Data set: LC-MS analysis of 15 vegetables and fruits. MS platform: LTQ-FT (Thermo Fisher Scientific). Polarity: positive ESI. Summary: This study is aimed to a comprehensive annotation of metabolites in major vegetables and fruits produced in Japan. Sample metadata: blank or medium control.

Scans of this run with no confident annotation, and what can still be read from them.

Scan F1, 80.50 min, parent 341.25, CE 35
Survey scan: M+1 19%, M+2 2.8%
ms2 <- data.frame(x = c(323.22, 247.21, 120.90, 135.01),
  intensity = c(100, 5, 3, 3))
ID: Ion formula probably C23H33O2+. The call may need more than this one scan.

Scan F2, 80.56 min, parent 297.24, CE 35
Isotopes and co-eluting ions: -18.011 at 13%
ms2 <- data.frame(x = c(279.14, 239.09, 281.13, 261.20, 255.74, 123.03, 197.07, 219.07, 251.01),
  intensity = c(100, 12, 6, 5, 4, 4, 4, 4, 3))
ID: Ion formula probably C18H33O3+. The call may need more than this one scan.

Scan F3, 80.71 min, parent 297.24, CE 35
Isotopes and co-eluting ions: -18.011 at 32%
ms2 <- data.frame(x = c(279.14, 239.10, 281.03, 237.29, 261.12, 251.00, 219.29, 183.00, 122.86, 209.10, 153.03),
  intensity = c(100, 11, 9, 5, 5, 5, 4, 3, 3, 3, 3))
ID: Ion formula probably C18H33O3+. The call may need more than this one scan.

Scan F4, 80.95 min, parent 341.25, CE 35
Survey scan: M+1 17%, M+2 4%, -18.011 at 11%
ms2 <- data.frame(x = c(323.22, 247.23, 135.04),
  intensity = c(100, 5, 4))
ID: Ion formula probably C23H33O2+. The call may need more than this one scan.

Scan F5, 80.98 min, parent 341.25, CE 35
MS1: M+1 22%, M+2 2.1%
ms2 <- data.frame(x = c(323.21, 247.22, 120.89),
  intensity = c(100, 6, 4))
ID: Ion formula probably C23H33O2+. The call may need more than this one scan.

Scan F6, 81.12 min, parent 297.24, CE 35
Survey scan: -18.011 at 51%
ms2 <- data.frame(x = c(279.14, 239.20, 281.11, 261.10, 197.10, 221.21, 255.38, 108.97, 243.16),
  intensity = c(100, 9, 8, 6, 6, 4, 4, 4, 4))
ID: Ion formula probably C18H33O3+. The call may need more than this one scan.

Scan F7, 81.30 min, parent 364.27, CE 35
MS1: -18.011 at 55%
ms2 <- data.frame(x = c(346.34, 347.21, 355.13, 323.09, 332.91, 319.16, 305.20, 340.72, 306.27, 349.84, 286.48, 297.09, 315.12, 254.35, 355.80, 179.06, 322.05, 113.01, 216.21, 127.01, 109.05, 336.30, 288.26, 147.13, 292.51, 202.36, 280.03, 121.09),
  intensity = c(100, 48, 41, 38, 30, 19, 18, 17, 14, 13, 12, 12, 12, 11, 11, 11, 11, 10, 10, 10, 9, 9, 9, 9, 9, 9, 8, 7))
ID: Ion formula probably C18H38NO6+. The call may need more than this one scan.

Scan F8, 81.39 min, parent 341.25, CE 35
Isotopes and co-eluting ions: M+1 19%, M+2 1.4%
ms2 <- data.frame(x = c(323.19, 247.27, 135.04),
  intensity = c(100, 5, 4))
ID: Ion formula probably C23H33O2+. The call may need more than this one scan.

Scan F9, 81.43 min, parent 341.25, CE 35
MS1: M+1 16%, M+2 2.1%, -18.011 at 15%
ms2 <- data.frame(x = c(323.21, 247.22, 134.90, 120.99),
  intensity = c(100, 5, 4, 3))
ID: Ion formula probably C23H33O2+. The call may need more than this one scan.

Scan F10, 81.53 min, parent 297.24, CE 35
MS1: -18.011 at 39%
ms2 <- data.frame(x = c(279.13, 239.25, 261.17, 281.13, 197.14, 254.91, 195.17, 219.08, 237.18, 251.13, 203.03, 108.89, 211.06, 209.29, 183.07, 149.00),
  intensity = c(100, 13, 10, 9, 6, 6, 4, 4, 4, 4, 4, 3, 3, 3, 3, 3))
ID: Ion formula probably C18H33O3+. The call may need more than this one scan.

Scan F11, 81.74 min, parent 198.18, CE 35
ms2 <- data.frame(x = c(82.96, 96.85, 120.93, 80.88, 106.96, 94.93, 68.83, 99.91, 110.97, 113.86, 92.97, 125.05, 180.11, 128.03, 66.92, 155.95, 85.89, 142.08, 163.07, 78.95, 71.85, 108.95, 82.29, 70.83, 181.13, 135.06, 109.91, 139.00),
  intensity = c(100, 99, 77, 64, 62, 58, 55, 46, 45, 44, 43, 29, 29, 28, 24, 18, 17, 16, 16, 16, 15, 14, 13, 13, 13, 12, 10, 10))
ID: Ion formula probably C12H24NO+. The call may need more than this one scan.

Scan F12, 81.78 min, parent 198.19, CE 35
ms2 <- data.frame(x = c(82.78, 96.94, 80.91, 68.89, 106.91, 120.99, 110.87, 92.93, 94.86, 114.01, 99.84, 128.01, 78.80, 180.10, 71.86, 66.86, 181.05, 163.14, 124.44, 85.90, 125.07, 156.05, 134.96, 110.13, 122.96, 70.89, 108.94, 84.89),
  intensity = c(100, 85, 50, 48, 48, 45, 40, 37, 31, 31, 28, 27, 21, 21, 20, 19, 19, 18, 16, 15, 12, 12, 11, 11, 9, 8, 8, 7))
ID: Ion formula probably C12H24NO+. The call may need more than this one scan.

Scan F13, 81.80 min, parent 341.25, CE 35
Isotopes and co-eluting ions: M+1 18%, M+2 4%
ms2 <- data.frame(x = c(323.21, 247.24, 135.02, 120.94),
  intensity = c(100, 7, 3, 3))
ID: Ion formula probably C23H33O2+. The call may need more than this one scan.

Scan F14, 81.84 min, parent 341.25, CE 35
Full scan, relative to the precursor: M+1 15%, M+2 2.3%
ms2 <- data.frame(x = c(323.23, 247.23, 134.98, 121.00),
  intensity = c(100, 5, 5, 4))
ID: Ion formula probably C23H33O2+. The call may need more than this one scan.

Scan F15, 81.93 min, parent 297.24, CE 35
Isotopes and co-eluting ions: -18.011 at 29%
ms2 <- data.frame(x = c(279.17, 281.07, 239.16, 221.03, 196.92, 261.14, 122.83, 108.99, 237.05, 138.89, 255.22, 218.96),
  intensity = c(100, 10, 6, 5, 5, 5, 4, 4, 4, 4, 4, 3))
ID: Ion formula probably C18H33O3+. The call may need more than this one scan.

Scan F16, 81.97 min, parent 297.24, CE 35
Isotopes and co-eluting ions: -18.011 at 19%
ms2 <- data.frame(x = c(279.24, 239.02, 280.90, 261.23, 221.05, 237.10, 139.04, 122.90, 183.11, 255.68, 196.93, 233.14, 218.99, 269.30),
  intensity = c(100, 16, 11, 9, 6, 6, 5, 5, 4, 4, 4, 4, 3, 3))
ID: Ion formula probably C18H33O3+. The call may need more than this one scan.

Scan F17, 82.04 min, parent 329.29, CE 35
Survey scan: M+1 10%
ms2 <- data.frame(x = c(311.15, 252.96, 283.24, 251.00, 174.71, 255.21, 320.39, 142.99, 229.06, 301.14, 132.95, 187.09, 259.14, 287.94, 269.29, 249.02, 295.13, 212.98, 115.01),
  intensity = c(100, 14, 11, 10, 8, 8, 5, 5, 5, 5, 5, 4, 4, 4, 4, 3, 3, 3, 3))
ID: Ion formula probably C20H41OS+. The call may need more than this one scan.

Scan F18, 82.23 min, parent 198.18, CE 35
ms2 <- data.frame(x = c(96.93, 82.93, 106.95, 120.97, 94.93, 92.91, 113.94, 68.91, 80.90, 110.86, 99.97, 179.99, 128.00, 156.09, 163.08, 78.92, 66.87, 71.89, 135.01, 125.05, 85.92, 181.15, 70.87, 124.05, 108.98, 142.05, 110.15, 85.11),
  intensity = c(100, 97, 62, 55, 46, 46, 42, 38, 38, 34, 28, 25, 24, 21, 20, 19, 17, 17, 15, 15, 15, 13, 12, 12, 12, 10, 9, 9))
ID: Ion formula probably C12H24NO+. The call may need more than this one scan.

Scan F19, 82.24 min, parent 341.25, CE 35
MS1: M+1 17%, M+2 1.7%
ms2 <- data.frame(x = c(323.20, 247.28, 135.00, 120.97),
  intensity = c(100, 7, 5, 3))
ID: Ion formula probably C23H33O2+. The call may need more than this one scan.
